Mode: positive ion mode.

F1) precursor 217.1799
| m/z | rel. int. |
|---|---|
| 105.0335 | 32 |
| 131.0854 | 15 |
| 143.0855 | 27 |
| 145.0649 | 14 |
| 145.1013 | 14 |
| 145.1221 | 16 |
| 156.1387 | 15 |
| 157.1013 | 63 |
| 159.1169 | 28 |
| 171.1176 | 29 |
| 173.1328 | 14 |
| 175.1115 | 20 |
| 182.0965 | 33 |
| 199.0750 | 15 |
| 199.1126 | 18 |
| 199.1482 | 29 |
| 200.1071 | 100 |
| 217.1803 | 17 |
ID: Ion C12H25O3+, likely [M+H]+ of C12H24O3; structure open. Much of the strong signal is not assigned to this ion. RT 433 s.

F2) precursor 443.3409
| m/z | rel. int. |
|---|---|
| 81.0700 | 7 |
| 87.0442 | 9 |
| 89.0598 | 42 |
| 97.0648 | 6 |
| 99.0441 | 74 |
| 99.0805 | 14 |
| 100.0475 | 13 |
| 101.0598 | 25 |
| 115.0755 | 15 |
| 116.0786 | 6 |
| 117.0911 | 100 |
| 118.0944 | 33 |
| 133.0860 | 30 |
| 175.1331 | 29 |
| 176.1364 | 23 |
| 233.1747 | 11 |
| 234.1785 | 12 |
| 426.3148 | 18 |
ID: Ion C21H48NO8+, likely [M+NH4]+ of C21H44O8; structure open. What was isolated is the M+1 isotope of that ion. Confidence 0.87. RT 435 s.

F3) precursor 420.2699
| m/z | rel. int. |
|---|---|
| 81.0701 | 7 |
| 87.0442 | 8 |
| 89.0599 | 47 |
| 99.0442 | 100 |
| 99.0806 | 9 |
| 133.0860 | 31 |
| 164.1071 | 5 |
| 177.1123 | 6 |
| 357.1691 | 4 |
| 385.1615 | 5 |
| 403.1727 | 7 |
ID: Low-mass fragments fit 133.0860 C6H13O3+, 99.0806 C6H11O+, 99.0442 C5H7O2+, 89.0599 C4H9O2+, 87.0442 C4H7O2+, 81.0701 C6H9+. Candidate ion formulas, none certain: C19H38N3O7+ 0.11. RT 436 s.

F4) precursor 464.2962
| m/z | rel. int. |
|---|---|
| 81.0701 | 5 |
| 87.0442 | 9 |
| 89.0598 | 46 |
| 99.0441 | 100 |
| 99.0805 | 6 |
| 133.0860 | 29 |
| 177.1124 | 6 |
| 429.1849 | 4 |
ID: Low-mass fragments fit 133.0860 C6H13O3+, 99.0805 C6H11O+, 99.0441 C5H7O2+, 89.0598 C4H9O2+, 87.0442 C4H7O2+. RT 438 s.

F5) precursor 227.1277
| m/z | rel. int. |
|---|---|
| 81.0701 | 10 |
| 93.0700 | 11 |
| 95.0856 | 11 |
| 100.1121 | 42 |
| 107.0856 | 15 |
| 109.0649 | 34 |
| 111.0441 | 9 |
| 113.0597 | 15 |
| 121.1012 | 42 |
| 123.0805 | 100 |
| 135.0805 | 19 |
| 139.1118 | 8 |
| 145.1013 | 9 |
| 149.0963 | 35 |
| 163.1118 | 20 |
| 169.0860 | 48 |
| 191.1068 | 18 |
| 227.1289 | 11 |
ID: Ion C12H19O4+, likely [M+H]+ of C12H18O4; structure open. Confidence 0.83. RT 438 s.
Peaks:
81.0701: C6H9+
93.0700: C7H9+
95.0856: C7H11+
107.0856: C8H11+
109.0649: C7H9O+
111.0441: C6H7O2+
113.0597: C6H9O2+
121.1012: C9H13+
123.0805: C8H11O+
135.0805: C9H11O+
139.1118: C9H15O+
145.1013: C11H13+
149.0963: C10H13O+
163.1118: C11H15O+
169.0860: C9H13O3+
191.1068: C12H15O2+
227.1289: precursor

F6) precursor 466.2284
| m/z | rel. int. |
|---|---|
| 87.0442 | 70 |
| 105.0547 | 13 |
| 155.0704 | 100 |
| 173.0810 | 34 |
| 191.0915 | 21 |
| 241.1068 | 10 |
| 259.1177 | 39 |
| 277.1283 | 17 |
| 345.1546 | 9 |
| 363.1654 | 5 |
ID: [M+NH4]+ of C20H32O11, probably CC(O)CC(=O)OC(C)CC(=O)OC(C)CC(=O)OC(C)CC(=O)OC(C)CC(=O)O. Likely class: Carboxylic acids and derivatives. Confidence 0.74. RT 439 s.
Possible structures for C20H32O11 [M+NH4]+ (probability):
CC(O)CC(=O)OC(C)CC(=O)OC(C)CC(=O)OC(C)CC(=O)OC(C)CC(=O)O (0.74)
something else (0.26)
Peaks:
87.0442: C4H7O2+
105.0547: C4H9O3+
155.0704: C8H11O3+
173.0810: C8H13O4+
191.0915: C8H15O5+
241.1068: C12H17O5+
259.1177: C12H19O6+
277.1283: C12H21O7+
345.1546: C16H25O8+
363.1654: C16H27O9+

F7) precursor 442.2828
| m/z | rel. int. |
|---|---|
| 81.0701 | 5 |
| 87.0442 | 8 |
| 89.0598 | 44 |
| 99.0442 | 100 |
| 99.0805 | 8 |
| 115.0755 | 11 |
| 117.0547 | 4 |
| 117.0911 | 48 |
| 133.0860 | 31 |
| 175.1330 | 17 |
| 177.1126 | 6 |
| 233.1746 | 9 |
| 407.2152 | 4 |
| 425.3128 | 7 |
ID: Low-mass fragments fit 133.0860 C6H13O3+, 117.0911 C6H13O2+, 115.0755 C6H11O2+, 99.0805 C6H11O+, 99.0442 C5H7O2+, 89.0598 C4H9O2+, 87.0442 C4H7O2+. Candidate ion formulas, none certain: C20H44NO7S+ 0.10. RT 440 s.

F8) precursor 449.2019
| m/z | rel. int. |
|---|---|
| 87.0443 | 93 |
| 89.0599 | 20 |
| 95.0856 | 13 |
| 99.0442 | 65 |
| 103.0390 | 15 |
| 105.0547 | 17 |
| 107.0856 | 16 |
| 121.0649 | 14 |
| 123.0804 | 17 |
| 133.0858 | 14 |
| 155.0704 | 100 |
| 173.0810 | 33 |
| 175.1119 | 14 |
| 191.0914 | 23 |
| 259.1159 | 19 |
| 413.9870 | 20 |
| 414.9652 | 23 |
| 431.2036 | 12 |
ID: Tentatively CC(O)CC(=O)OC(C)CC(=O)OC(C)CC(=O)OC(C)CC(=O)OC(C)CC(=O)O or a related isomer (C20H32O11, [M+H]+). Confidence 0.51. RT 440 s.
Possible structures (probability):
CC(O)CC(=O)OC(C)CC(=O)OC(C)CC(=O)OC(C)CC(=O)OC(C)CC(=O)O as [M+H]+ (0.27)
CC(O)CC(=O)OCC(OC(=O)CC(C)O)C(COC(=O)CC(C)O)OC(=O)CC(C)O as [M+H-H2O]+ (0.04)
something else (0.69)
Peaks:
87.0443: C4H7O2+
89.0599: C4H9O2+
95.0856: C7H11+
99.0442: C5H7O2+
103.0390: C4H7O3+
105.0547: C4H9O3+
107.0856: C8H11+
121.0649: C8H9O+
123.0804: C8H11O+
133.0858: C6H13O3+
155.0704: C8H11O3+
173.0810: C8H13O4+
175.1119: C12H15O+
191.0914: C8H15O5+

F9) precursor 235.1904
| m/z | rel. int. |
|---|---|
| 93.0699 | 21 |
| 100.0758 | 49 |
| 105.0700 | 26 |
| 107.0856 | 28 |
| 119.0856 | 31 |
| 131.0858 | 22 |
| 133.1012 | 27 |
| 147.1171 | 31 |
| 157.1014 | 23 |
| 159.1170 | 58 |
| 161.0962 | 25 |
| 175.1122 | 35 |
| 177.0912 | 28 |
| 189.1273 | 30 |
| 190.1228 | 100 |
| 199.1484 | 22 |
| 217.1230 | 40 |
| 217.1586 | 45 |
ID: Ion formula C12H27O4+; adduct and structure open. A better scan would help confirm this. Much of the strong signal is not assigned to this ion. RT 442 s.

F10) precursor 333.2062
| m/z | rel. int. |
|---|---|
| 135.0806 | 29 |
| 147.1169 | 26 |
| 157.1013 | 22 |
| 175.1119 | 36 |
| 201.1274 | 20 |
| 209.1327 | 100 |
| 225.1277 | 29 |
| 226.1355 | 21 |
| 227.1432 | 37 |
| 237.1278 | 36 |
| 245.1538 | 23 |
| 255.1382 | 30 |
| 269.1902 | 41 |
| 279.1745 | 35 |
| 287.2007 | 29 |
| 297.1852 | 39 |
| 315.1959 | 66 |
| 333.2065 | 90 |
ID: Ion formula C20H29O4+; adduct and structure open. Confidence 1.00. RT 444 s.
Peaks:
135.0806: C9H11O+
147.1169: C11H15+
157.1013: C12H13+
175.1119: C12H15O+
201.1274: C14H17O+
226.1355: C16H18O+•
227.1432: C16H19O+
237.1278: C17H17O+
245.1538: C16H21O2+
255.1382: C17H19O2+
269.1902: C19H25O+
279.1745: C20H23O+
287.2007: C19H27O2+
297.1852: C20H25O2+
315.1959: C20H27O3+
333.2065: precursor

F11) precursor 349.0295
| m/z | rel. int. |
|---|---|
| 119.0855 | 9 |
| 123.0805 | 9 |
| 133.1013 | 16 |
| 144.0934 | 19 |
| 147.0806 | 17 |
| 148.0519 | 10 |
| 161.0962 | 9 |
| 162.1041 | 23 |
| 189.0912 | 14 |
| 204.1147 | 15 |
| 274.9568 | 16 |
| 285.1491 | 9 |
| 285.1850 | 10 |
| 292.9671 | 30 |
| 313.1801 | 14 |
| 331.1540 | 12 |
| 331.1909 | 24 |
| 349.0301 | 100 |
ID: Precursor loses C4H8 to 292.9671. Low-mass fragments fit 133.1013 C10H13+, 123.0805 C8H11O+, 119.0855 C9H11+. RT 446 s.

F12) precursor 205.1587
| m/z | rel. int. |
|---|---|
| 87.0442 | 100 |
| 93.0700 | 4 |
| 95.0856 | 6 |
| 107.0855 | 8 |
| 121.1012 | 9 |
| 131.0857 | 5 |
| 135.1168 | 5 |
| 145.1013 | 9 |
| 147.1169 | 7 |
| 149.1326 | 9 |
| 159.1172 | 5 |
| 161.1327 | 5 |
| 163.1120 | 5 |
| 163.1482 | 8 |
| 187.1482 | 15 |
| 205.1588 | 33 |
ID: Ion formula C14H21O+; adduct and structure open. Much of the strong signal is not assigned to this ion. RT 447 s.

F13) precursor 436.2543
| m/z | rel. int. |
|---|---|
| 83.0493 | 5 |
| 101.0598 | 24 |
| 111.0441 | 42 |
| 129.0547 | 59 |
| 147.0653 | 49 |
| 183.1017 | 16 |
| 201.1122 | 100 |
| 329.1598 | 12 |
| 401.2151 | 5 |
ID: Tentatively (AA-BD)2 linear, O=C(O)CCCCC(=O)OCCCCOC(=O)CCCCC(=O)OCCCCO (C20H34O9, [M+NH4]+). Likely class: Hydroxy acids and derivatives. Confidence 0.63. RT 448 s.
Possible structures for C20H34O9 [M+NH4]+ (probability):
(AA-BD)2 linear, O=C(O)CCCCC(=O)OCCCCOC(=O)CCCCC(=O)OCCCCO (0.63)
something else (0.37)
Peaks:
83.0493: C5H7O+
101.0598: C5H9O2+
111.0441: C6H7O2+
129.0547: C6H9O3+
147.0653: C6H11O4+
183.1017: C10H15O3+
201.1122: C10H17O4+

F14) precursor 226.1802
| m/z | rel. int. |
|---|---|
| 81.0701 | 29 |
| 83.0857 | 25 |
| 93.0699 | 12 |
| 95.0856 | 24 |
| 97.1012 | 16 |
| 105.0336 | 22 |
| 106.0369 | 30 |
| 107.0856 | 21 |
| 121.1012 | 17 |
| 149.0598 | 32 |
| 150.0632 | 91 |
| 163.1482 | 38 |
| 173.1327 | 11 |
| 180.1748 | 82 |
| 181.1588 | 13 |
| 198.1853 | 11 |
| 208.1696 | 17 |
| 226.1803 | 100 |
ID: Ion formula C13H24NO2+; adduct and structure open. Confidence 1.00. RT 450 s.
Peaks:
81.0701: C6H9+
83.0857: C6H11+
93.0699: C7H9+
95.0856: C7H11+
97.1012: C7H13+
105.0336: C7H5O+
107.0856: C8H11+
121.1012: C9H13+
163.1482: C12H19+
173.1327: C13H17+
180.1748: C12H22N+
181.1588: C12H21O+
198.1853: C12H24NO+
208.1696: C13H22NO+
226.1803: precursor

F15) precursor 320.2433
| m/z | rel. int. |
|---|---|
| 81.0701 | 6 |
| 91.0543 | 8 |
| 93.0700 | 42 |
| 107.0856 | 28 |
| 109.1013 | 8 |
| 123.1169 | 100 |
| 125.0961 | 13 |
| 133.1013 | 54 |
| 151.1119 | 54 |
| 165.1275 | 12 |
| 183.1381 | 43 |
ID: Ion C16H34NO5+, likely [M+NH4]+ of C16H30O5; structure open. Confidence 0.89. RT 451 s.
Peaks:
81.0701: C6H9+
91.0543: C7H7+
93.0700: C7H9+
107.0856: C8H11+
109.1013: C8H13+
123.1169: C9H15+
125.0961: C8H13O+
133.1013: C10H13+
151.1119: C10H15O+
165.1275: C11H17O+

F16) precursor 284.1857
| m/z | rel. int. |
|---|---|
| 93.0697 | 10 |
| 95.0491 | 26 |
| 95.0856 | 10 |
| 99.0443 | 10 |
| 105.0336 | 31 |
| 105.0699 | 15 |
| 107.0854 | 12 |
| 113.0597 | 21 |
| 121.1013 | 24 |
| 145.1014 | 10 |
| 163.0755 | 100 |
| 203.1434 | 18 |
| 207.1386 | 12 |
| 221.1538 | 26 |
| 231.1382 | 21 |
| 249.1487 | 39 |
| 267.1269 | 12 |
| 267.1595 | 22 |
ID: Ion C15H26NO4+, likely [M+NH4]+ of C15H22O4; structure open. Confidence 0.95. RT 452 s.
Peaks:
93.0697: C7H9+
95.0491: C6H7O+
95.0856: C7H11+
99.0443: C5H7O2+
105.0336: C7H5O+
105.0699: C8H9+
107.0854: C8H11+
113.0597: C6H9O2+
121.1013: C9H13+
145.1014: C11H13+
203.1434: C14H19O+
207.1386: C13H19O2+
221.1538: C14H21O2+
231.1382: C15H19O2+
249.1487: C15H21O3+
267.1595: C15H23O4+

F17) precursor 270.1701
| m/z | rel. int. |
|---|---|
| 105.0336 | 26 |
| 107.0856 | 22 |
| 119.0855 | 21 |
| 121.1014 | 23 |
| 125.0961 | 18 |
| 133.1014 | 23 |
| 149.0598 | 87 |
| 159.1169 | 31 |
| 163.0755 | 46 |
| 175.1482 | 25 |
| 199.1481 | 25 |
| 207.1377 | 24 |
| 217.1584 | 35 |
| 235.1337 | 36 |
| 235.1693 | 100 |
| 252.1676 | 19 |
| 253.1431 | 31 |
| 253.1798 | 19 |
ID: Ion C14H24NO4+, likely [M+NH4]+ of C14H20O4; structure open. Confidence 0.76. RT 452 s.
Peaks:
105.0336: C7H5O+
107.0856: C8H11+
119.0855: C9H11+
121.1014: C9H13+
125.0961: C8H13O+
133.1014: C10H13+
159.1169: C12H15+
175.1482: C13H19+
207.1377: C13H19O2+
235.1337: C14H19O3+
253.1431: C14H21O4+

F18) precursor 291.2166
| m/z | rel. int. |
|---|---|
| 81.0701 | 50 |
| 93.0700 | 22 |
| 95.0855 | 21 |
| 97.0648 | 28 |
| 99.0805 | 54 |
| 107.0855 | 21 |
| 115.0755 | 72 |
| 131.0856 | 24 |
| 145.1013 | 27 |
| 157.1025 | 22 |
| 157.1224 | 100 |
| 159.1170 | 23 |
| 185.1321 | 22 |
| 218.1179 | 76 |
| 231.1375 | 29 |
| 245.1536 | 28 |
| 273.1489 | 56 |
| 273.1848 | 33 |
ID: Tentative composition C15H31O5+. Confidence 0.61. RT 454 s.
Peaks:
81.0701: C6H9+
93.0700: C7H9+
95.0855: C7H11+
97.0648: C6H9O+
99.0805: C6H11O+
107.0855: C8H11+
115.0755: C6H11O2+
131.0856: C10H11+
145.1013: C11H13+
157.1224: C9H17O2+
159.1170: C12H15+

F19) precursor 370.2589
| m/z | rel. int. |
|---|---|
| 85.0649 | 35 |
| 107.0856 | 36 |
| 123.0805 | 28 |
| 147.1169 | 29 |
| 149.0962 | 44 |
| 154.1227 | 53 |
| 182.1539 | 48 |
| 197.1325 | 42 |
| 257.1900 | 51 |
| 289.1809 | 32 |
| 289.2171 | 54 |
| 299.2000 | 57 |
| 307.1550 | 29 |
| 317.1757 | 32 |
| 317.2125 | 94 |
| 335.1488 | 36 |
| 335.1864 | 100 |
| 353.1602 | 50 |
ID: Ion formula C20H36NO5+; adduct and structure open. Confidence 0.97. RT 455 s.
Peaks:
85.0649: C5H9O+
107.0856: C8H11+
123.0805: C8H11O+
147.1169: C11H15+
149.0962: C10H13O+
154.1227: C9H16NO+
182.1539: C11H20NO+
197.1325: C15H17+
257.1900: C18H25O+
289.1809: C18H25O3+
289.2171: C19H29O2+
299.2000: C20H27O2+
317.2125: C20H29O3+

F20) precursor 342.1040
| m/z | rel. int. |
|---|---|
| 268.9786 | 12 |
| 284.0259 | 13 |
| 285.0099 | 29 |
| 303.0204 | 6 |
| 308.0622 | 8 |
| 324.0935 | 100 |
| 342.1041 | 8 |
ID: Precursor loses H2O to 324.0935. Candidate ion formulas, none certain: C21H13FN3O+ 0.55. If right, neutral C21H12FN3O, [M+H]+. RT 456 s.

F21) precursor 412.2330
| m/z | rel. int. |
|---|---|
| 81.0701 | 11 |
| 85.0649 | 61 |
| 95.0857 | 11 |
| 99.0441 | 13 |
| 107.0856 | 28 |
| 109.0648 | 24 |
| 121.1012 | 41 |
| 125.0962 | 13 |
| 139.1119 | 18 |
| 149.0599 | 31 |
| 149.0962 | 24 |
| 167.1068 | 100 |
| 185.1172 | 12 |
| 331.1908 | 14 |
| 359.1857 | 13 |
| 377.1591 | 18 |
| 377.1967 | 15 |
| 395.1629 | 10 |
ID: Ion C21H34NO7+, likely [M+NH4]+ of C21H30O7; structure open. Confidence 0.83. RT 459 s.
Peaks:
81.0701: C6H9+
85.0649: C5H9O+
95.0857: C7H11+
99.0441: C5H7O2+
107.0856: C8H11+
109.0648: C7H9O+
121.1012: C9H13+
125.0962: C8H13O+
139.1119: C9H15O+
149.0599: C9H9O2+
149.0962: C10H13O+
167.1068: C10H15O2+
185.1172: C10H17O3+
331.1908: C20H27O4+
359.1857: C21H27O5+
377.1967: C21H29O6+

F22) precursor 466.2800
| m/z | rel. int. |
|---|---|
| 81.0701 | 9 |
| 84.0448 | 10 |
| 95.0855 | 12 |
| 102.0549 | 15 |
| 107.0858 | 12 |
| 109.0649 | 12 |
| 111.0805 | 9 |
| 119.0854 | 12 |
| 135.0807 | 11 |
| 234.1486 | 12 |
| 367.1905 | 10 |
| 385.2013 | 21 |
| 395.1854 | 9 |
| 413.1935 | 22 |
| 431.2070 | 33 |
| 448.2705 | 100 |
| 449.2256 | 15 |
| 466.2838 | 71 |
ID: Precursor loses H2O to 448.2705. Low-mass fragments fit 135.0807 C9H11O+, 119.0854 C9H11+, 111.0805 C7H11O+, 109.0649 C7H9O+, 107.0858 C8H11+, 102.0549 C4H8NO2+, 95.0855 C7H11+, 84.0448 C4H6NO+, 81.0701 C6H9+. RT 459 s.

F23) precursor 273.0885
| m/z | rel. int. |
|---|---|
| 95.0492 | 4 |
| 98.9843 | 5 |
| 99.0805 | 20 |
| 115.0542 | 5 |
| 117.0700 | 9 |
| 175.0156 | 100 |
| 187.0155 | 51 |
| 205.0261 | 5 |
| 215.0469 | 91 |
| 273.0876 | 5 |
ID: Tentative composition C12H18O5P+. Confidence 0.78. RT 460 s.
Peaks:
95.0492: C6H7O+
98.9843: H4O4P+
99.0805: C6H11O+
115.0542: C9H7+
117.0700: C9H9+
175.0156: C6H8O4P+
187.0155: C7H8O4P+
205.0261: C7H10O5P+
215.0469: C9H12O4P+
273.0876: precursor

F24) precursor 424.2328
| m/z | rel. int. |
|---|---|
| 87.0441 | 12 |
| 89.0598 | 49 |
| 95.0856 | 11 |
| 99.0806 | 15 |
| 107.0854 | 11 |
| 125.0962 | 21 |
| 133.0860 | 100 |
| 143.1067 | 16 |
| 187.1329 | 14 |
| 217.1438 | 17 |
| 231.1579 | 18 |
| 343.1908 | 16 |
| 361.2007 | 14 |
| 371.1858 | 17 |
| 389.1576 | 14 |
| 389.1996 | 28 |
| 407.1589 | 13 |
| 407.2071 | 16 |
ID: Tentative composition C22H34NO7+. Confidence 0.81. RT 462 s.
Possible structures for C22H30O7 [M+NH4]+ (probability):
Longikaurin D, C=C1C(=O)C23CC1CC(O)C2C12CCCC(C)(COC(C)=O)C1C(O)C3(O)OC2 (0.13)
Enanderianin C, C=C1C(=O)C23CC1CCC2C12COC3(O)C(O)C1C(C)(COC(C)=O)CCC2O (0.12)
Longikaurin B, C=C1C(=O)C23C(O)C1CCC2C12CCCC(C)(COC(C)=O)C1C(O)C3(O)OC2 (0.08)
something else (0.67)
Peaks:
87.0441: C4H7O2+
89.0598: C4H9O2+
95.0856: C7H11+
99.0806: C6H11O+
107.0854: C8H11+
125.0962: C8H13O+
133.0860: C6H13O3+
143.1067: C8H15O2+
187.1329: C10H19O3+
217.1438: C11H21O4+
343.1908: C21H27O4+
361.2007: C21H29O5+
371.1858: C22H27O5+
407.2071: C22H31O7+

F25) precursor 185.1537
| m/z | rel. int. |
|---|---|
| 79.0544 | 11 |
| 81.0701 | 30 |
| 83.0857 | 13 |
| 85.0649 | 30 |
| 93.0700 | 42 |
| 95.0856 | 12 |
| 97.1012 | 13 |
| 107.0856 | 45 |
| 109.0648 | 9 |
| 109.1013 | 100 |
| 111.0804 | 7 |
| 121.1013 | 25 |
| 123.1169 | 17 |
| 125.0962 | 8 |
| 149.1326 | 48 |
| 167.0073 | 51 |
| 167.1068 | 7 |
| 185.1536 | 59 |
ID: Ion C11H21O2+, likely [M+H]+ of C11H20O2; structure open. Confidence 0.87. RT 462 s.
Peaks:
79.0544: C6H7+
81.0701: C6H9+
83.0857: C6H11+
85.0649: C5H9O+
93.0700: C7H9+
95.0856: C7H11+
97.1012: C7H13+
107.0856: C8H11+
109.1013: C8H13+
111.0804: C7H11O+
121.1013: C9H13+
123.1169: C9H15+
125.0962: C8H13O+
149.1326: C11H17+
185.1536: precursor

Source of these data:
Source given for the study: environmental samples
MS platform: Q Exactive
Study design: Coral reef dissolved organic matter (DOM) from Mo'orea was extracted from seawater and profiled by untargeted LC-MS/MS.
Method: Q Exactive LC-MS/MS, PPL extract
Setting: coral reef, Mo'orea
Material: seawater DOM (PPL extract)
Data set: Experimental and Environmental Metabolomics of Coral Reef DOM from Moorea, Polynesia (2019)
